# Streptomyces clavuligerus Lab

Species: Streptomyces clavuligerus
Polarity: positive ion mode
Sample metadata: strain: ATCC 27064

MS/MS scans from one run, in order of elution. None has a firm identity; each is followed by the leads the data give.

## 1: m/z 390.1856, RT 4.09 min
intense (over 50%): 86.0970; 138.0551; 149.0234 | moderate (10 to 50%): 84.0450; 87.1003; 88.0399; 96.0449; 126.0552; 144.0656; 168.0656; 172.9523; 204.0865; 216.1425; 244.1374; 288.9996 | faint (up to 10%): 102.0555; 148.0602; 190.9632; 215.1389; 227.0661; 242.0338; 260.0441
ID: By mass alone: 168.0656 C8H10NO3+, 144.0656 C6H10NO3+, 138.0551 C7H8NO2+, 126.0552 C6H8NO2+, 102.0555 C4H8NO2+, 96.0449 C5H6NO+, 88.0399 C3H6NO2+, 86.0970 C5H12N+, 84.0450 C4H6NO+. Possible markers: 86.0970 (leucine or isoleucine immonium), 84.0450 (glutamate or glutamine fragment). No confident formula. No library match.

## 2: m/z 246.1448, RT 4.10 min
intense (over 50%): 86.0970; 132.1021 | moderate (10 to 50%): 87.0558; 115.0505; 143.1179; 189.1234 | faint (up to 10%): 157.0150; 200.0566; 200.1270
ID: Tentatively Gly-Gly-Leu, CC(C)CC(NC(=O)CNC(=O)CN)C(=O)O or a related isomer (C10H19N3O4, [M+H]+). Likely class: Carboxylic acids and derivatives.
Fragment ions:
  m/z 86.0970 C5H12N+ (loss of C5H8N2O4)
  m/z 87.0558 C3H7N2O+ (loss of C7H13NO3)
  m/z 115.0505 C4H7N2O2+ (loss of C6H13NO2)
  m/z 132.1021 C6H14NO2+ (loss of C4H6N2O2)
  m/z 143.1179 C7H15N2O+ (loss of C3H5NO3)
  m/z 189.1234 C8H17N2O3+ (loss of C2H3NO)
Ranked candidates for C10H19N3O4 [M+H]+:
  Gly-Gly-Leu, CC(C)CC(NC(=O)CNC(=O)CN)C(=O)O (0.61)
  Gly-Gly-Ile, CCC(C)C(NC(=O)CNC(=O)CN)C(=O)O (0.04)
  other (0.35)

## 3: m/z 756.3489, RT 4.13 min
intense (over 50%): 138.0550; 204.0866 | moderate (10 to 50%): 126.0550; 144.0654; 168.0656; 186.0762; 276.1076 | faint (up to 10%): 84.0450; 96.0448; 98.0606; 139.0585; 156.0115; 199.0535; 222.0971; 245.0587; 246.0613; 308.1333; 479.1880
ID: By mass alone: 168.0656 C8H10NO3+, 144.0654 C6H10NO3+, 138.0550 C7H8NO2+, 126.0550 C6H8NO2+, 98.0606 C5H8NO+, 96.0448 C5H6NO+, 84.0450 C4H6NO+. No confident formula. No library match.

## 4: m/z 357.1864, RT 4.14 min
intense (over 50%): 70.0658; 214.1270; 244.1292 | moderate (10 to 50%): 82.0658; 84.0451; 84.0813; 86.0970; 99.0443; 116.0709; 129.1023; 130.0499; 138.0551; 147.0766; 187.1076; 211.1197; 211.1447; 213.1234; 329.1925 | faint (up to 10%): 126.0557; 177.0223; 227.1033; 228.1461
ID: Mass differences fit CO to 329.1925. By mass alone: 147.0766 C5H11N2O3+, 138.0551 C7H8NO2+, 130.0499 C5H8NO3+, 129.1023 C6H13N2O+, 126.0557 C6H8NO2+, 116.0709 C5H10NO2+, 99.0443 C5H7O2+, 86.0970 C5H12N+, 84.0813 C5H10N+, 82.0658 C5H8N+. Possible markers: 86.0970 (leucine or isoleucine immonium), 84.0813 (lysine or pipecolate immonium). No confident formula. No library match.

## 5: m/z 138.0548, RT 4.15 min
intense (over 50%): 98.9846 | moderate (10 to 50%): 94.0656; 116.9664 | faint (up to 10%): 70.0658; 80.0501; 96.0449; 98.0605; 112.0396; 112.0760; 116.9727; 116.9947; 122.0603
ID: The ion is C7H8NO2+. Much of the strong signal is not assigned to this ion.

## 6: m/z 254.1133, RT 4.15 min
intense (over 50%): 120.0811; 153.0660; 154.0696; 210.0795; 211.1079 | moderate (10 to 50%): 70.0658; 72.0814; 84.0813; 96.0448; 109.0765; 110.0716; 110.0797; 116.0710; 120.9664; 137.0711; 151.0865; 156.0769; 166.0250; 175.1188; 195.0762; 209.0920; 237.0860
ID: Mass differences fit HNCO to 211.1079, CH3NO to 209.0920. By mass alone: 166.0250 C6H4N3O3+, 156.0769 C6H10N3O2+, 153.0660 C7H9N2O2+, 151.0865 C8H11N2O+, 137.0711 C7H9N2O+, 120.0811 C8H10N+, 116.0710 C5H10NO2+, 110.0716 C5H8N3+, 109.0765 C6H9N2+, 96.0448 C5H6NO+, 84.0813 C5H10N+. Possible markers: 120.0811 (phenylalanine immonium), 110.0716 (histidine immonium). No confident formula. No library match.

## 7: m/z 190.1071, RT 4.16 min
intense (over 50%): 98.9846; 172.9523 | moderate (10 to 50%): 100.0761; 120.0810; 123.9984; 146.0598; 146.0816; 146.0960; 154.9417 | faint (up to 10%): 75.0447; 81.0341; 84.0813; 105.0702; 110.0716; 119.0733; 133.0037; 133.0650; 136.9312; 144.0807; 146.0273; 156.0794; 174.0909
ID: Tentative composition C8H16NO4+. Much of the strong signal is not assigned to this ion.

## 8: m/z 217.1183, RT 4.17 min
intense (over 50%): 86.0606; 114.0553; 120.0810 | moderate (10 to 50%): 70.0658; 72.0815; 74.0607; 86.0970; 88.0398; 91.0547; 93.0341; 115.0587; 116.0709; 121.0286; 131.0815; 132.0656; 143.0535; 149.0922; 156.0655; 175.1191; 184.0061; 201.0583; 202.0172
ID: Ion C9H17N2O4+, likely [M+H]+ of C9H16N2O4; structure open.
Fragment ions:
  m/z 70.0658 C4H8N+ (loss of C5H9NO4)
  m/z 72.0815 C4H10N+ (loss of C5H7NO4)
  m/z 74.0607 C3H8NO+ (loss of C6H9NO3)
  m/z 86.0606 C4H8NO+ (loss of C5H9NO3)
  m/z 86.0970 C5H12N+ (loss of C4H5NO4)
  m/z 88.0398 C3H6NO2+ (loss of C6H11NO2)
  m/z 91.0547 C7H7+ (loss of C2H10N2O4)
  m/z 93.0341 C6H5O+ (loss of C3H12N2O3)
  m/z 114.0553 C5H8NO2+ (loss of C4H9NO2)
  m/z 116.0709 C5H10NO2+ (loss of C4H7NO2)
  m/z 120.0810 C8H10N+ (loss of CH7NO4)
  m/z 121.0286 C7H5O2+ (loss of C2H12N2O2)
  m/z 131.0815 C5H11N2O2+ (loss of C4H6O2)
  m/z 132.0656 C5H10NO3+ (loss of C4H7NO)
  m/z 149.0922 C5H13N2O3+ (loss of C4H4O)
  m/z 156.0655 C7H10NO3+ (loss of C2H7NO)
Ranked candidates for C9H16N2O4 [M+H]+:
  2,5-Bis(acetylamino)pentanoic acid, CC(=O)NCCCC(NC(C)=O)C(=O)O (0.14)
  other (0.86)

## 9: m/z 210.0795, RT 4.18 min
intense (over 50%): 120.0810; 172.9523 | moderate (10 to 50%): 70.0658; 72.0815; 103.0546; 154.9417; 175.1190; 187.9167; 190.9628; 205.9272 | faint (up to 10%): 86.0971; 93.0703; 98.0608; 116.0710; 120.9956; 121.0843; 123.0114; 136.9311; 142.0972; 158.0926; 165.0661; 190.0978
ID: Tentative composition C7H16NO4S+. This scan alone may not settle the call. Much of the strong signal is not assigned to this ion.

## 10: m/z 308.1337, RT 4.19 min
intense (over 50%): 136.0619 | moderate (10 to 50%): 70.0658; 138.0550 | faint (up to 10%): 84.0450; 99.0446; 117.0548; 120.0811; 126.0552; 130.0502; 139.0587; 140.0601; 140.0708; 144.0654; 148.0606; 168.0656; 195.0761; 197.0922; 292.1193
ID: The ion is C12H22NO8+. This scan alone may not settle the call.

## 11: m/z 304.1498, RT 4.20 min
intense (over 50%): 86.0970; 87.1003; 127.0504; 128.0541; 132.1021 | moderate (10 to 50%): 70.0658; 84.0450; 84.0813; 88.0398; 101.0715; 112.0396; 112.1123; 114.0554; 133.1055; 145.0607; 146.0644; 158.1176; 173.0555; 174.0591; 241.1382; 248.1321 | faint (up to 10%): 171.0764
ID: Ion C12H22N3O6+, likely [M+H]+ of C12H21N3O6; structure open. This scan alone may not settle the call.
Fragment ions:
  m/z 70.0658 C4H8N+
  m/z 84.0450 C4H6NO+
  m/z 84.0813 C5H10N+
  m/z 86.0970 C5H12N+
  m/z 88.0398 C3H6NO2+
  m/z 101.0715 C4H9N2O+
  m/z 112.0396 C5H6NO2+ (loss of C7H16N2O4)
  m/z 112.1123 C7H14N+ (loss of C5H8N2O6)
  m/z 114.0554 C5H8NO2+ (loss of C7H14N2O4)
  m/z 127.0504 C5H7N2O2+ (loss of C7H15NO4)
  m/z 132.1021 C6H14NO2+ (loss of C6H8N2O4)
  m/z 145.0607 C5H9N2O3+ (loss of C7H13NO3)
  m/z 158.1176 C8H16NO2+ (loss of C4H6N2O4)
  m/z 171.0764 C7H11N2O3+ (loss of C5H11NO3)
  m/z 173.0555 C6H9N2O4+ (loss of C6H13NO2)
Ranked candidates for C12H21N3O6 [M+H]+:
  Gly-Asp-Leu, CC(C)CC(NC(=O)C(CC(=O)O)NC(=O)CN)C(=O)O (0.09)
  Gly-Asp-Ile, CCC(C)C(NC(=O)C(CC(=O)O)NC(=O)CN)C(=O)O (0.09)
  other (0.82)

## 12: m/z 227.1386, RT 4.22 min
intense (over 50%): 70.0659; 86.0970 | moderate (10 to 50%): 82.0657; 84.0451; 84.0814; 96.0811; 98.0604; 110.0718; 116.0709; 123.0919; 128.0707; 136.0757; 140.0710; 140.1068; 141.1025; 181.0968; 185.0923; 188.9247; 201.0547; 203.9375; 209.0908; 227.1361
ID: Tentative composition C11H19N2O3+.
Fragment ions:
  m/z 70.0659 C4H8N+ (loss of C7H11NO3)
  m/z 82.0657 C5H8N+ (loss of C6H11NO3)
  m/z 84.0451 C4H6NO+ (loss of C7H13NO2)
  m/z 84.0814 C5H10N+ (loss of C6H9NO3)
  m/z 86.0970 C5H12N+ (loss of C6H7NO3)
  m/z 96.0811 C6H10N+ (loss of C5H9NO3)
  m/z 98.0604 C5H8NO+ (loss of C6H11NO2)
  m/z 116.0709 C5H10NO2+ (loss of C6H9NO)
  m/z 123.0919 C7H11N2+ (loss of C4H8O3)
  m/z 128.0707 C6H10NO2+ (loss of C5H9NO)
  m/z 136.0757 C8H10NO+ (loss of C3H9NO2)
  m/z 140.0710 C7H10NO2+ (loss of C4H9NO)
  m/z 140.1068 C8H14NO+ (loss of C3H5NO2)
  m/z 141.1025 C7H13N2O+ (loss of C4H6O2)
  m/z 181.0968 C9H13N2O2+ (loss of C2H6O)
  m/z 185.0923 C8H13N2O3+ (loss of C3H6)

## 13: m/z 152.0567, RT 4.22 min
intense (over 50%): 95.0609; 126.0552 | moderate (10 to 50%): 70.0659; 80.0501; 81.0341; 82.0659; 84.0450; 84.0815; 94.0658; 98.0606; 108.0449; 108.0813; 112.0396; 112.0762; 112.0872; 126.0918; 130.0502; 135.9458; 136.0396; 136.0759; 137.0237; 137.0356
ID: The ion is C5H6N5O+. This scan alone may not settle the call. Much of the strong signal is not assigned to this ion.

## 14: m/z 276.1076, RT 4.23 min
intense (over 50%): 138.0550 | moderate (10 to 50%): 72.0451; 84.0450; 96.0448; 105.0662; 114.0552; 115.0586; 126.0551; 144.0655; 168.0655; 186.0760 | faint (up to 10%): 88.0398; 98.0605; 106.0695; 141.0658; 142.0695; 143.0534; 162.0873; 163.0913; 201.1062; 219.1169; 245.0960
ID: The ion is C11H18NO7+.
Fragment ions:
  m/z 72.0451 C3H6NO+
  m/z 84.0450 C4H6NO+ (loss of C7H12O6)
  m/z 88.0398 C3H6NO2+ (loss of C8H12O5)
  m/z 96.0448 C5H6NO+ (loss of C6H12O6)
  m/z 98.0605 C5H8NO+ (loss of C6H10O6)
  m/z 114.0552 C5H8NO2+ (loss of C6H10O5)
  m/z 126.0551 C6H8NO2+ (loss of C5H10O5)
  m/z 138.0550 C7H8NO2+ (loss of C4H10O5)
  m/z 144.0655 C6H10NO3+ (loss of C5H8O4)
  m/z 168.0655 C8H10NO3+ (loss of C3H8O4)
  m/z 186.0760 C8H12NO4+ (loss of C3H6O3)
Ranked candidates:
  N-Acetylmuramic Acid, CC(=O)NC1C(O)OC(CO)C(O)C1OC(C)C(=O)O as [M+H-H2O]+ (0.35)
  (5-acetamido-3,4,6-trihydroxyoxan-2-yl)methyl prop-2-enoate, C=CC(=O)OCC1OC(O)C(NC(C)=O)C(O)C1O as [M+H]+ (0.07)
  other (0.58)

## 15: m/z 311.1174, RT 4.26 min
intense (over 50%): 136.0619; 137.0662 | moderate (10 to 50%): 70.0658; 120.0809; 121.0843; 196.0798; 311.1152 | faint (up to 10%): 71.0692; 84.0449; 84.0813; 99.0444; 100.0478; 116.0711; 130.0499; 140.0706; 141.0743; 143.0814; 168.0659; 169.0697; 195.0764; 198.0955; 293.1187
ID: By mass alone: 168.0659 C8H10NO3+, 140.0706 C7H10NO2+, 120.0809 C8H10N+, 99.0444 C5H7O2+, 84.0813 C5H10N+, 84.0449 C4H6NO+. No confident formula. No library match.

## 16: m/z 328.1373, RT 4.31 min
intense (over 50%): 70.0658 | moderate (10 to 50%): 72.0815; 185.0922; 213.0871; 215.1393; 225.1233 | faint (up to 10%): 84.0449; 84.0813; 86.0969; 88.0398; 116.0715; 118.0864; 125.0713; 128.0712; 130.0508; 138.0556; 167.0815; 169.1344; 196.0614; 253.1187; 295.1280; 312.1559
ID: By mass alone: 167.0815 C8H11N2O2+, 125.0713 C6H9N2O+, 88.0398 C3H6NO2+, 86.0969 C5H12N+, 84.0813 C5H10N+, 84.0449 C4H6NO+. No confident formula. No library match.

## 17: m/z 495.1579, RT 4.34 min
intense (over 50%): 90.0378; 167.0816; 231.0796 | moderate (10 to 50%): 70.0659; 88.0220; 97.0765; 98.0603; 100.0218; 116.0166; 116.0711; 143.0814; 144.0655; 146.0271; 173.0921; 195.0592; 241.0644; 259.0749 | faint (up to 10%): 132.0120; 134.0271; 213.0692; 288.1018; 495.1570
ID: By mass alone: 173.0921 C7H13N2O3+, 167.0816 C8H11N2O2+, 144.0655 C6H10NO3+, 143.0814 C6H11N2O2+, 116.0711 C5H10NO2+, 98.0603 C5H8NO+, 97.0765 C5H9N2+. Formula candidates: C26H27N2O6S+ (score 0.36, explains 95%). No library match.

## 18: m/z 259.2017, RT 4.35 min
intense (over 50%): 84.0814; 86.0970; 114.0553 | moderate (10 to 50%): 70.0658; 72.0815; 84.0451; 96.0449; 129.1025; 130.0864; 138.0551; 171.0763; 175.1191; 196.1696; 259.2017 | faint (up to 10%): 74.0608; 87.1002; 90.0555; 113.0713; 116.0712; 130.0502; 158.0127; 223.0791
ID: Ion C13H27N2O3+, likely [M+H]+ of C13H26N2O3; structure open.
Fragment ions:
  m/z 70.0658 C4H8N+ (loss of C9H19NO3)
  m/z 72.0815 C4H10N+ (loss of C9H17NO3)
  m/z 74.0608 C3H8NO+ (loss of C10H19NO2)
  m/z 84.0451 C4H6NO+ (loss of C9H21NO2)
  m/z 84.0814 C5H10N+ (loss of C8H17NO3)
  m/z 86.0970 C5H12N+ (loss of C8H15NO3)
  m/z 90.0555 C3H8NO2+ (loss of C10H19NO)
  m/z 96.0449 C5H6NO+ (loss of C8H21NO2)
  m/z 113.0713 C5H9N2O+ (loss of C8H18O2)
  m/z 114.0553 C5H8NO2+ (loss of C8H19NO)
  m/z 116.0712 C5H10NO2+ (loss of C8H17NO)
  m/z 129.1025 C6H13N2O+ (loss of C7H14O2)
  m/z 130.0502 C5H8NO3+ (loss of C8H19N)
  m/z 130.0864 C6H12NO2+ (loss of C7H15NO)
  m/z 138.0551 C7H8NO2+ (loss of C6H19NO)
  m/z 196.1696 C12H22NO+ (loss of CH5NO2)
  m/z 259.2017 C13H27N2O3+ precursor
Ranked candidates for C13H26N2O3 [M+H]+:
  5-amino-2-(octanoylamino)pentanoic acid, CCCCCCCC(=O)NC(CCCN)C(=O)O (0.06)
  2-amino-6-(heptanoylamino)hexanoic acid, CCCCCCC(=O)NCCCCC(N)C(=O)O (in silico) (0.05)
  6-amino-2-(heptanoylamino)hexanoic acid, CCCCCCC(=O)NC(CCCCN)C(=O)O (in silico) (0.04)
  other (0.85)

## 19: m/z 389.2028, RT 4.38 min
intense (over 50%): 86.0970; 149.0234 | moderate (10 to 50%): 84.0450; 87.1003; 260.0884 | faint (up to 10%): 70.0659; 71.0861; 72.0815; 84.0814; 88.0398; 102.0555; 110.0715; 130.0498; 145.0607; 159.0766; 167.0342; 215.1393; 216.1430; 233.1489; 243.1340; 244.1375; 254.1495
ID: Ion C16H29N4O7+, likely [M+H]+ of C16H28N4O7; structure open.
Fragment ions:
  m/z 70.0659 C4H8N+
  m/z 71.0861 C5H11+
  m/z 72.0815 C4H10N+
  m/z 84.0450 C4H6NO+
  m/z 84.0814 C5H10N+
  m/z 86.0970 C5H12N+
  m/z 88.0398 C3H6NO2+
  m/z 102.0555 C4H8NO2+
  m/z 110.0715 C5H8N3+
  m/z 130.0498 C5H8NO3+
  m/z 145.0607 C5H9N2O3+
  m/z 149.0234 C8H5O3+
  m/z 159.0766 C6H11N2O3+
  m/z 167.0342 C8H7O4+
  m/z 215.1393 C10H19N2O3+ (loss of C6H10N2O4)
  m/z 243.1340 C11H19N2O4+ (loss of C5H10N2O3)
  m/z 254.1495 C12H20N3O3+ (loss of C4H9NO4)
  m/z 260.0884 C9H14N3O6+ (loss of C7H15NO)

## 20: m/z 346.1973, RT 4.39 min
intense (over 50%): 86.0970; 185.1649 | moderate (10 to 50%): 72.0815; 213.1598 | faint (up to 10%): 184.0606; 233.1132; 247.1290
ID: Ion C15H28N3O6+, likely [M+H]+ of C15H27N3O6; structure open.
Fragment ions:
  m/z 72.0815 C4H10N+
  m/z 86.0970 C5H12N+
  m/z 184.0606 C8H10NO4+ (loss of C7H18N2O2)
  m/z 185.1649 C10H21N2O+ (loss of C5H7NO5)
  m/z 213.1598 C11H21N2O2+ (loss of C4H7NO4)
  m/z 233.1132 C9H17N2O5+ (loss of C6H11NO)
Ranked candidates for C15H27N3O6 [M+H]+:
  Leu-Val-Asp, CC(C)CC(N)C(=O)NC(C(=O)NC(CC(=O)O)C(=O)O)C(C)C (0.30)
  Ile-Val-Asp, CCC(C)C(N)C(=O)NC(C(=O)NC(CC(=O)O)C(=O)O)C(C)C (0.10)
  other (0.60)

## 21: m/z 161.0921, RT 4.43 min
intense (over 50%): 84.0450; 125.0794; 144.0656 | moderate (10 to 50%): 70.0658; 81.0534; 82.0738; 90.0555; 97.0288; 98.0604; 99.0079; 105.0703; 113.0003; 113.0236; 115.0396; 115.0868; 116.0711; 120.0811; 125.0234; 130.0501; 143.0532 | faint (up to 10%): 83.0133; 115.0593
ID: Mass differences fit NH3 to 144.0656, CH5N to 130.0501, CH3NO to 116.0711, CH2O2 to 115.0868. By mass alone: 144.0656 C6H10NO3+, 130.0501 C5H8NO3+, 116.0711 C5H10NO2+, 115.0868 C5H11N2O+, 115.0396 C5H7O3+, 98.0604 C5H8NO+, 90.0555 C3H8NO2+, 84.0450 C4H6NO+. Possible markers: 84.0450 (glutamate or glutamine fragment). No confident formula. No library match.

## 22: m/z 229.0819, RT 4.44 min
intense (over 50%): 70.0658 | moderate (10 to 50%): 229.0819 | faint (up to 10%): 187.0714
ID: Tentative composition C9H13N2O5+.
Fragment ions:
  m/z 70.0658 C4H8N+ (loss of C5H5NO5)
  m/z 229.0819 C9H13N2O5+ precursor
